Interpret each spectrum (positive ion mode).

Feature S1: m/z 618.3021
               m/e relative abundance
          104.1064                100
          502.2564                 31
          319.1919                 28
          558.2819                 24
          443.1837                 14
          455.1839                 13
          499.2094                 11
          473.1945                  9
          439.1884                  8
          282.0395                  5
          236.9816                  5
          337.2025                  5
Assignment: Precursor loses C2H4O2 to 558.2819. By mass alone: 104.1064 C5H14NO+. Commonly read as 104.1064 (choline), though other structures fit. No confident formula. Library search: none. Eluted at 15.3 min.

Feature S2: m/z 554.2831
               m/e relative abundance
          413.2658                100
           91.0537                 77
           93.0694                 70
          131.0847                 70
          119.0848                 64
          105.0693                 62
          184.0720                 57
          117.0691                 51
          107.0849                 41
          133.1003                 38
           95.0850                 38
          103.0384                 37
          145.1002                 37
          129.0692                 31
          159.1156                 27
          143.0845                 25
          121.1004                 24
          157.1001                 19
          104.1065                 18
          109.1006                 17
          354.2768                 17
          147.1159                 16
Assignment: Precursor loses C2H8NO4P to 413.2658. By mass alone: 159.1156 C12H15+, 157.1001 C12H13+, 147.1159 C11H15+, 145.1002 C11H13+, 143.0845 C11H11+, 133.1003 C10H13+, 131.0847 C10H11+, 129.0692 C10H9+, 121.1004 C9H13+, 119.0848 C9H11+, 117.0691 C9H9+, 109.1006 C8H13+, 107.0849 C8H11+, 105.0693 C8H9+, 104.1065 C5H14NO+, 103.0384 C4H7O3+, 95.0850 C7H11+, 93.0694 C7H9+, 91.0537 C7H7+. Commonly read as 104.1065 (choline), 91.0537 (benzyl or tropylium), though other structures fit. Candidate ion formulas, none certain: C28H45NO8P+, score 0.44. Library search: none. Eluted at 15.9 min.

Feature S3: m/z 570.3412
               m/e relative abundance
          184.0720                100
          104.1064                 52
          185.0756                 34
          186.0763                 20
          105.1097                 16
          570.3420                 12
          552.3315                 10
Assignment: Precursor loses H2O to 552.3315. By mass alone: 104.1064 C5H14NO+. Commonly read as 104.1064 (choline), though other structures fit. No confident formula. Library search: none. Eluted at 15.4 min.

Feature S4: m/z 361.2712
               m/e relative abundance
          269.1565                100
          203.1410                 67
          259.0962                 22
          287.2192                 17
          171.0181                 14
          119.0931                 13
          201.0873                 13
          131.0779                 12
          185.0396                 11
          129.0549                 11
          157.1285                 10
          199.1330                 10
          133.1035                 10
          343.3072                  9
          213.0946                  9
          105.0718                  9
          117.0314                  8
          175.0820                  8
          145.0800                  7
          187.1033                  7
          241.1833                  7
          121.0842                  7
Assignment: Tentative composition C23H37O3+. Some main peaks are unassigned, so the spectrum may be mixed. Eluted at 15.5 min.

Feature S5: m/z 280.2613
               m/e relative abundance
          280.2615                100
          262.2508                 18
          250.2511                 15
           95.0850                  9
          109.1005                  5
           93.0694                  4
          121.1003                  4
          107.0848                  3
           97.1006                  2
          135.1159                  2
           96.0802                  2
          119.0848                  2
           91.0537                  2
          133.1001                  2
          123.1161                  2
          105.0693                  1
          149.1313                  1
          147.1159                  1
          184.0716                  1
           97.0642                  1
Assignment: A weak lead: SPB 18:2;O2, C18H35NO2, [M+H-H2O]+. Confidence 0.55. Eluted at 15.4 min.
Assigned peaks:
280.2615 = precursor
262.2508 = C18H32N+ (H2O lost)
250.2511 = C17H32N+ (CH2O lost)
149.1313 = C11H17+
147.1159 = C11H15+
135.1159 = C10H15+
133.1001 = C10H13+
123.1161 = C9H15+
121.1003 = C9H13+
119.0848 = C9H11+
109.1005 = C8H13+
107.0848 = C8H11+
105.0693 = C8H9+
97.1006 = C7H13+
97.0642 = C6H9O+
96.0802 = C6H10N+
95.0850 = C7H11+
93.0694 = C7H9+
91.0537 = C7H7+

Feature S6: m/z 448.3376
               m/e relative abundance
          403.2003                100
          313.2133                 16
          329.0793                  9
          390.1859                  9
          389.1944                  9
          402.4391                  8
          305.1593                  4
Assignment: Tentative composition C27H46NO4+. Some main peaks are unassigned, so the spectrum may be mixed. Eluted at 15.0 min.

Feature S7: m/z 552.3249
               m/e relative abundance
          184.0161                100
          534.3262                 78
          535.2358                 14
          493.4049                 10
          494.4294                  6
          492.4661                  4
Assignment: Composition C26H51NO9P+; not identified further. A better scan would help confirm this. Eluted at 15.6 min.

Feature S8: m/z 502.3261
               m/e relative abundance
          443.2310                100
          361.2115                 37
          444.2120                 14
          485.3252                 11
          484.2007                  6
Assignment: Tentative composition C26H49NO6P+. A better scan would help confirm this. Eluted at 15.1 min.

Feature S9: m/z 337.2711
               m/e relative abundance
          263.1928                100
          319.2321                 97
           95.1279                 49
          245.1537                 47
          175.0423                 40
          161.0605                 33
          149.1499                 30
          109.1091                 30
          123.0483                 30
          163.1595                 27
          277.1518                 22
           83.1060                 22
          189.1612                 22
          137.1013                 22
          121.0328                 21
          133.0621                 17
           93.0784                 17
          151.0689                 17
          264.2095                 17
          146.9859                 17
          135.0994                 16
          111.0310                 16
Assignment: Composition C21H37O3+; not identified further. A better scan would help confirm this. Some main peaks are unassigned, so the spectrum may be mixed. Eluted at 15.7 min.

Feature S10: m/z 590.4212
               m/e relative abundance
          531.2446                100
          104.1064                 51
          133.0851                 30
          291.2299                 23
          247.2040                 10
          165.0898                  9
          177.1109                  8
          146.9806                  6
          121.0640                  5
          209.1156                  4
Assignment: Composition C31H60NO9+; not identified further. Confidence 0.98. Eluted at 15.5 min.
Assigned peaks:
291.2299 = C19H31O2+
247.2040 = C17H27O+
209.1156 = C12H17O3+
165.0898 = C10H13O2+
121.0640 = C8H9O+

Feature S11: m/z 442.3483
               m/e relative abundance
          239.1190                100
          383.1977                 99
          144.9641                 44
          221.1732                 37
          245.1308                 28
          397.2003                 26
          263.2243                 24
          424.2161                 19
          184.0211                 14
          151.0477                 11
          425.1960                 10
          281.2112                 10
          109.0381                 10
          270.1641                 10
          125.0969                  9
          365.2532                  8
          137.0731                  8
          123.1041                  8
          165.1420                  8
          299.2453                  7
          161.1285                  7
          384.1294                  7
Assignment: Tentative composition C25H48NO5+. A better scan would help confirm this. Eluted at 15.0 min.

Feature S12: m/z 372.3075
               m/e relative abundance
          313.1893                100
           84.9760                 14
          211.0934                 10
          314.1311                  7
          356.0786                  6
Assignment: Tentative composition C21H42NO4+. A better scan would help confirm this. Some main peaks are unassigned, so the spectrum may be mixed. Eluted at 15.0 min.

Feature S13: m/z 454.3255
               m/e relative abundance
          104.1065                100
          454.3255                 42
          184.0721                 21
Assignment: Likely the lipid LPC O-14:0 (C22H48NO6P, [M+H]+). Confidence 0.78. Eluted at 15.6 min.
Assigned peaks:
454.3255 = precursor
184.0721 = C5H15NO4P+
104.1065 = C5H14NO+

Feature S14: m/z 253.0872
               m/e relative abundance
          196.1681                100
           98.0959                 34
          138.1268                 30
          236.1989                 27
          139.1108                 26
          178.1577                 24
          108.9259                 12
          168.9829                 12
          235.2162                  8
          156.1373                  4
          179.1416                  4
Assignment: By mass alone: 139.1108 C9H15O+. No confident formula. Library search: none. Eluted at 15.8 min.

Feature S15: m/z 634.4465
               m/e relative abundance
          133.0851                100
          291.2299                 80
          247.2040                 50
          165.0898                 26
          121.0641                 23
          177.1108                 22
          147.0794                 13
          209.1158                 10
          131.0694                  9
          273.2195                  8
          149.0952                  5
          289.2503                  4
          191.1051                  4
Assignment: Tentatively Nonoxynol-9, CCCCCCCCCc1ccc(OCCOCCOCCOCCOCCOCCOCCOCCOCCO)cc1 (C33H60O10, [M+NH4]+). Confidence 0.52. Eluted at 15.3 min.
Assigned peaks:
291.2299 = C19H31O2+
289.2503 = C20H33O+
273.2195 = C19H29O+
247.2040 = C17H27O+
209.1158 = C12H17O3+
191.1051 = C12H15O2+
177.1108 = C8H17O4+
165.0898 = C10H13O2+
149.0952 = C10H13O+
147.0794 = C10H11O+
133.0851 = C6H13O3+
131.0694 = C6H11O3+
121.0641 = C8H9O+
Chance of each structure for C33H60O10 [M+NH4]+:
Nonoxynol-9, CCCCCCCCCc1ccc(OCCOCCOCCOCCOCCOCCOCCOCCOCCO)cc1, p=0.52
CCC(C)CCC(CC)c1ccc(OCCOCCOCCOCCOCCOCCOCCOCCOCCO)cc1, p=0.07
CCC(C)CC(C)(CC)c1ccc(OCCOCCOCCOCCOCCOCCOCCOCCOCCO)cc1, p=0.06
CCCCCCC(C)(C)c1ccc(OCCOCCOCCOCCOCCOCCOCCOCCOCCO)cc1, p=0.05
not listed, p=0.30

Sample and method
Organism: Mus musculus
Preparation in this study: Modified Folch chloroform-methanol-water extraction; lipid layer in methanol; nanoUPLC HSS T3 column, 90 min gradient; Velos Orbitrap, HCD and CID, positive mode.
Strain: C57BL/6J
Method: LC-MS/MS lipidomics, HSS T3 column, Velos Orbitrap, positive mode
Material: lung
Study: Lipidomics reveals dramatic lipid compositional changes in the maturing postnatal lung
